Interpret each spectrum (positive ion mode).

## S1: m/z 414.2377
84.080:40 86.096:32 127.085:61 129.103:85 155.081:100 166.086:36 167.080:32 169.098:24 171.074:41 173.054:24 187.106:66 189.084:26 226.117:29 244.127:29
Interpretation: By mass alone: 155.081 C7H11N2O2+, 129.103 C6H13N2O+, 86.096 C5H12N+, 84.080 C5H10N+. No formula scored well. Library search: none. Retention time: 1.8 min.

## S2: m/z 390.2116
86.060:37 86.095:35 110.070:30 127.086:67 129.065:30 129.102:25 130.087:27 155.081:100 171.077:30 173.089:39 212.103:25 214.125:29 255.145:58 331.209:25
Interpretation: Tentative composition C18H32NO8+. The call may need more than this one scan. Some main peaks are unassigned, so the spectrum may be mixed. Retention time: 1.8 min.

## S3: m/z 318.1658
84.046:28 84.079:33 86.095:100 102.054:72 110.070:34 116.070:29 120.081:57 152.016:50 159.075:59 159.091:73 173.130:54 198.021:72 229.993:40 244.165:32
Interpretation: Tentative composition C13H24N3O6+. Retention time: 1.9 min.

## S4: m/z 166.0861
80.945:5 81.958:4 84.960:11 91.037:4 91.054:9[C7H7+ benzyl/tropylium] 93.068:11 94.032:5 96.081:4 103.055:82[C8H7+ (loss of CH5NO2)] 104.058:9 105.046:4 120.081:100[C8H10N+ phenylalanine immonium] 121.084:5 122.060:5[C7H8NO+ (loss of C2H4O)]
Interpretation: Likely Phenylalanine, NC(Cc1ccccc1)C(=O)O (C9H11NO2, [M+H]+). Class: Carboxylic acids and derivatives. A better scan would help confirm this. Confidence 0.85. Retention time: 1.9 min.
Candidates for C9H11NO2 [M+H]+, with the chance of each: Phenylalanine, NC(Cc1ccccc1)C(=O)O 85% | something else 15%

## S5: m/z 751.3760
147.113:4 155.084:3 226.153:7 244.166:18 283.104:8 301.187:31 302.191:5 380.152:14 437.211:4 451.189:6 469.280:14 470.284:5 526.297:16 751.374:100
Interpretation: By mass alone: 147.113 C6H15N2O2+. No formula scored well. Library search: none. Retention time: 1.9 min.

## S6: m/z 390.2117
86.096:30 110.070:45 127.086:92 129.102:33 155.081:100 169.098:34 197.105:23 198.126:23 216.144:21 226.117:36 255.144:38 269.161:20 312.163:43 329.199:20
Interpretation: By mass alone: 155.081 C7H11N2O2+, 129.102 C6H13N2O+, 127.086 C6H11N2O+, 110.070 C5H8N3+, 86.096 C5H12N+. No formula scored well. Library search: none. Retention time: 1.9 min.

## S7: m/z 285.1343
82.052:13 86.096:12[C5H12N+] 110.071:100[C5H8N3+] 111.074:12 112.073:9 116.072:11 120.080:37[C8H10N+] 130.064:10 136.074:11[C6H8N4+•] 140.083:7 212.116:23 257.139:21[C14H17N4O+ (loss of CO)] 268.107:8[C15H14N3O2+ (loss of NH3)] 285.134:32[C15H17N4O2+ precursor]
Interpretation: [M+H]+ of C15H16N4O2; a weak lead is CYCLO(-HIS-PHE), O=C1NC(Cc2cnc[nH]2)C(=O)NC1Cc1ccccc1 or something close to it. Class: Carboxylic acids and derivatives. Confidence 0.58. Retention time: 1.9 min.
Candidates for C15H16N4O2 [M+H]+, with the chance of each: CYCLO(-HIS-PHE), O=C1NC(Cc2cnc[nH]2)C(=O)NC1Cc1ccccc1 58% | something else 42%

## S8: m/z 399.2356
84.081:24[C5H10N+] 86.097:27[C5H12N+] 116.071:69[C5H10NO2+] 127.087:24[C6H11N2O+] 129.066:40[C5H9N2O2+] 129.100:44 130.100:20 155.079:24[C5H9N5O+•] 158.091:59 173.091:63[C7H13N2O3+] 175.119:42[C6H15N4O2+] 187.107:19[C8H15N2O3+] 197.128:88[C10H17N2O2+] 399.235:100[C17H31N6O5+ precursor]
Interpretation: Tentative composition C17H31N6O5+. Confidence 0.56. Retention time: 2.0 min.
Candidates for C17H30N6O5 [M+H]+, with the chance of each: Pyroglutamylisoleucylarginine, CCC(C)C(NC(=O)C1CCC(=O)N1)C(=O)NC(CCCN=C(N)N)C(=O)O 16% | CC(C)CC(NC(=O)C1CCC(=O)N1)C(=O)NC(CCCN=C(N)N)C(=O)O 6% | something else 78%

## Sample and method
Instrument: maXis
Study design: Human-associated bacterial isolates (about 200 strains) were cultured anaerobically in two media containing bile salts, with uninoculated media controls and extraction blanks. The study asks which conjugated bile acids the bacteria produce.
Sample metadata: time: 72 h anaerobic incubation; method: polar C18 reverse phase, positive ESI, maXis Q-ToF; extract: methanol; run type: medium control
Data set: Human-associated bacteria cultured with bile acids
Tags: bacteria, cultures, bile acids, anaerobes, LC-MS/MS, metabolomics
